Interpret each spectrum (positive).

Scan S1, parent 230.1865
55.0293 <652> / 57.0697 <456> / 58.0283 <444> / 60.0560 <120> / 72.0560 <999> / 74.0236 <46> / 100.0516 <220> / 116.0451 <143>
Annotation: Fragments: 116.0451 C3H6N3O2+, 74.0236 C2H4NO2+, 58.0283 C2H4NO+, 57.0697 C4H9+, 55.0293 C2H3N2+. C11H24N3O2+; most likely C11H23N3O2 as [M+H]+. No structure assigned. Confidence 0.76. Retention time: 108 s.
Chance of each structure for C11H23N3O2 [M+H]+: octyl 2-(diaminomethylideneamino)acetate, CCCCCCCCOC(=O)CN=C(N)N (0.16) | not listed (0.84)

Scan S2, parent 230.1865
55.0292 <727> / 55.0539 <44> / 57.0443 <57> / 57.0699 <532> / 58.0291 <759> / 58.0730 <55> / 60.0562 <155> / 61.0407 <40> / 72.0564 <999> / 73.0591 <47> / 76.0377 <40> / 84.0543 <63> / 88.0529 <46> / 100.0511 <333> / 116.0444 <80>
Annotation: Fragments: 58.0291 C2H4NO+, 55.0292 C2H3N2+. C11H24N3O2+; most likely C11H23N3O2 as [M+H]+. No structure assigned. Confidence 0.76. Retention time: 109 s.
Chance of each structure for C11H23N3O2 [M+H]+: octyl 2-(diaminomethylideneamino)acetate, CCCCCCCCOC(=O)CN=C(N)N (0.16) | not listed (0.84)

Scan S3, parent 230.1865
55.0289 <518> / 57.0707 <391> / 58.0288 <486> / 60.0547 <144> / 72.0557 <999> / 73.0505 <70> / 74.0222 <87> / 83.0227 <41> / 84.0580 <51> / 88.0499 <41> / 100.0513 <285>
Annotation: Peaks explained: 58.0288 C2H4NO+, 55.0289 C2H3N2+. C11H24N3O2+; most likely C11H23N3O2 as [M+H]+. No structure assigned. Confidence 0.76. Retention time: 110 s.
Chance of each structure for C11H23N3O2 [M+H]+: octyl 2-(diaminomethylideneamino)acetate, CCCCCCCCOC(=O)CN=C(N)N (0.16) | not listed (0.84)

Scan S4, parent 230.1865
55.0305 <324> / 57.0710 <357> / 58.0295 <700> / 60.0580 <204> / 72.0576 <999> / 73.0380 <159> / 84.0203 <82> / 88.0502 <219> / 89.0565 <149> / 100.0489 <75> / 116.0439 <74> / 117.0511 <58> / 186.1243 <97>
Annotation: Fragment formulas: 186.1243 C8H16N3O2+, 116.0439 C3H6N3O2+, 58.0295 C2H4NO+, 57.0710 C4H9+. C11H24N3O2+; most likely C11H23N3O2 as [M+H]+. No structure assigned. Confidence 0.75. Retention time: 110 s.
Chance of each structure for C11H23N3O2 [M+H]+: octyl 2-(diaminomethylideneamino)acetate, CCCCCCCCOC(=O)CN=C(N)N (0.16) | not listed (0.84)

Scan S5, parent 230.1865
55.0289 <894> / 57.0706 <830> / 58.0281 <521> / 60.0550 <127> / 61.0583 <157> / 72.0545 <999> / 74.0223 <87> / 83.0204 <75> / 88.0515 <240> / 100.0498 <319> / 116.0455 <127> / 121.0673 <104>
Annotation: Fragments: 58.0281 C2H4NO+, 57.0706 C4H9+, 55.0289 C2H3N2+. C11H24N3O2+; most likely C11H23N3O2 as [M+H]+. No structure assigned. Confidence 0.76. Retention time: 111 s.
Chance of each structure for C11H23N3O2 [M+H]+: octyl 2-(diaminomethylideneamino)acetate, CCCCCCCCOC(=O)CN=C(N)N (0.16) | not listed (0.84)

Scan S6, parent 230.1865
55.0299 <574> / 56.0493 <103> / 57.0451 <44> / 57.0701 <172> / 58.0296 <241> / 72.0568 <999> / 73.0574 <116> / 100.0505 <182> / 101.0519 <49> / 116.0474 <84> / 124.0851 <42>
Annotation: Fragment formulas: 100.0505 C3H6N3O+, 58.0296 C2H4NO+, 55.0299 C2H3N2+. C11H24N3O2+; most likely C11H23N3O2 as [M+H]+. No structure assigned. Confidence 0.75. Retention time: 111 s.
Chance of each structure for C11H23N3O2 [M+H]+: octyl 2-(diaminomethylideneamino)acetate, CCCCCCCCOC(=O)CN=C(N)N (0.16) | not listed (0.84)

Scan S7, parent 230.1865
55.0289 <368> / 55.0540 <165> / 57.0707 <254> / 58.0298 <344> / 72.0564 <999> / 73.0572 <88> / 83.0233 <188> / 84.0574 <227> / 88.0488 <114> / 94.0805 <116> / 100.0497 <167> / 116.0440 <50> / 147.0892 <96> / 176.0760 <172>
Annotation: Fragments: 58.0298 C2H4NO+, 55.0289 C2H3N2+. C11H24N3O2+; most likely C11H23N3O2 as [M+H]+. No structure assigned. Confidence 0.73. Retention time: 111 s.
Chance of each structure for C11H23N3O2 [M+H]+: octyl 2-(diaminomethylideneamino)acetate, CCCCCCCCOC(=O)CN=C(N)N (0.15) | not listed (0.85)

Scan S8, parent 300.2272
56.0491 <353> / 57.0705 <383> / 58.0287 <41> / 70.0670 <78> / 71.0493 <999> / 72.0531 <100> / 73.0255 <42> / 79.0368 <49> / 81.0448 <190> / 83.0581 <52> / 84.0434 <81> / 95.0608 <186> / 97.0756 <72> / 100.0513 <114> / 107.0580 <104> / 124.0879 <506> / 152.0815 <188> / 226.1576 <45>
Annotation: Ranked ion formulas (unconfirmed): C15H30N3O3+ 0.31. Low-mass fragments fit 95.0608 C5H7N2+, 81.0448 C4H5N2+, 57.0705 C4H9+, 56.0491 C3H6N+. Retention time: 112 s.

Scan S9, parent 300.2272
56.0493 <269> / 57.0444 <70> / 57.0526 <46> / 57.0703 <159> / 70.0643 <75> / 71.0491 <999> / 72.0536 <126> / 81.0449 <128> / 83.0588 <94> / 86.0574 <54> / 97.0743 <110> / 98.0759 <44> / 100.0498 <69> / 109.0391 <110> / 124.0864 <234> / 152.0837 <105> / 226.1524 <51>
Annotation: Ranked ion formulas (unconfirmed): C15H30N3O3+ 0.24. Low-mass fragments fit 81.0449 C4H5N2+, 70.0643 C4H8N+, 57.0703 C4H9+, 57.0444 C2H5N2+, 56.0493 C3H6N+. Retention time: 113 s.

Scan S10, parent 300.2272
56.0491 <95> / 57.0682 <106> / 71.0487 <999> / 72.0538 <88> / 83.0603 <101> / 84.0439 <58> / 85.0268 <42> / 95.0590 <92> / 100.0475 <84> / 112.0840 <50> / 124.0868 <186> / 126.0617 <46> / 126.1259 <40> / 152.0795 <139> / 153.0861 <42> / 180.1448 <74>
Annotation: Ranked ion formulas (unconfirmed): C15H30N3O3+ 0.11. Low-mass fragments fit 83.0603 C4H7N2+, 56.0491 C3H6N+. Retention time: 113 s.

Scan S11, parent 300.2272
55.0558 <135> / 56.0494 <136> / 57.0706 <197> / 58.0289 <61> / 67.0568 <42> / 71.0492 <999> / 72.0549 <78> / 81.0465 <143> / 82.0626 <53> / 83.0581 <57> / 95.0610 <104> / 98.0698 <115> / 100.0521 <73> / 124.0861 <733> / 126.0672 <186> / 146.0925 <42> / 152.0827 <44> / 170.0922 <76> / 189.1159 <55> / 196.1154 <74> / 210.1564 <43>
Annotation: Ranked ion formulas (unconfirmed): C15H30N3O3+ 0.33. Low-mass fragments fit 95.0610 C5H7N2+, 58.0289 C2H4NO+, 57.0706 C4H9+, 56.0494 C3H6N+. Retention time: 114 s.

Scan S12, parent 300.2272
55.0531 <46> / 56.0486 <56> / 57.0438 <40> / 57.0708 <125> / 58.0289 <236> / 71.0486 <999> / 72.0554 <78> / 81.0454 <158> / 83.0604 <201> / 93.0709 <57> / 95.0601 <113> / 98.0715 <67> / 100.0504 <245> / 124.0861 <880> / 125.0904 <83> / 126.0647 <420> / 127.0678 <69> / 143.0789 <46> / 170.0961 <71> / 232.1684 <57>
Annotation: Ranked ion formulas (unconfirmed): C15H30N3O3+ 0.35. Low-mass fragments fit 93.0709 C7H9+, 83.0604 C4H7N2+, 81.0454 C4H5N2+, 58.0289 C2H4NO+, 57.0708 C4H9+. Retention time: 114 s.

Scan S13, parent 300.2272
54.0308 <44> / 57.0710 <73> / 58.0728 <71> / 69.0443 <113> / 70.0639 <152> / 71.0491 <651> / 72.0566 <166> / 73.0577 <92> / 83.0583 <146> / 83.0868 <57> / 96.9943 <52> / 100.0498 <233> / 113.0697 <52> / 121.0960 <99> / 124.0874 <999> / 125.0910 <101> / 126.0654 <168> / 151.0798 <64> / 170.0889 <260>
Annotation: Ranked ion formulas (unconfirmed): C15H30N3O3+ 0.23. Low-mass fragments fit 121.0960 C4H13N2O2+, 83.0868 C6H11+, 70.0639 C4H8N+, 69.0443 C3H5N2+, 57.0710 C4H9+. Often a marker: 70.0639 (proline immonium); isomers are possible. Retention time: 115 s.

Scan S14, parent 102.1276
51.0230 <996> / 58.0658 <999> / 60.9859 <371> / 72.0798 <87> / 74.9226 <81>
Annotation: Fragment formulas: 72.0798 C4H10N+, 58.0658 C3H8N+. C6H16N+; most likely C6H15N as [M+H]+. No structure assigned. Retention time: 116 s.

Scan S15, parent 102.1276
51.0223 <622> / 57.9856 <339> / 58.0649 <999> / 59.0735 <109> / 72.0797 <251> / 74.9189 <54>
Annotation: Peaks explained: 72.0797 C4H10N+, 58.0649 C3H8N+. C6H16N+; most likely C6H15N as [M+H]+. No structure assigned. Likely class: Organonitrogen compounds. Confidence 0.88. Retention time: 118 s.
Chance of each structure: Triethylamine, CCN(CC)CC as [M+H]+ (0.40) | trimethyl(propyl)azanium, CCC[N+](C)(C)C as [M]+ (0.22) | N,N-dimethylbutylamine, CCCCN(C)C as [M+H]+ (0.05) | diethyl(dimethyl)azanium, CC[N+](C)(C)CC as [M]+ (0.04) | not listed (0.29)

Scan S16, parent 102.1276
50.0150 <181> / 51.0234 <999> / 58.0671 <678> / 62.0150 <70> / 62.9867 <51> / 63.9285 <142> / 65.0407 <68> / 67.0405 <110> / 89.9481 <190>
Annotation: Ion formula C6H16N+; adduct and structure open. This scan alone may not settle the call. Retention time: 118 s.

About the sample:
Species named by the depositors: Marine sponges, algae and tunicates
Study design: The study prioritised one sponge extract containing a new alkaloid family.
Extract: n-BuOH partition of EtOH extract
Material: marine sponge n-BuOH extract
Method: UPLC-QTOF MS/MS, Agilent 6545
Data set: Marine Specimens Lab
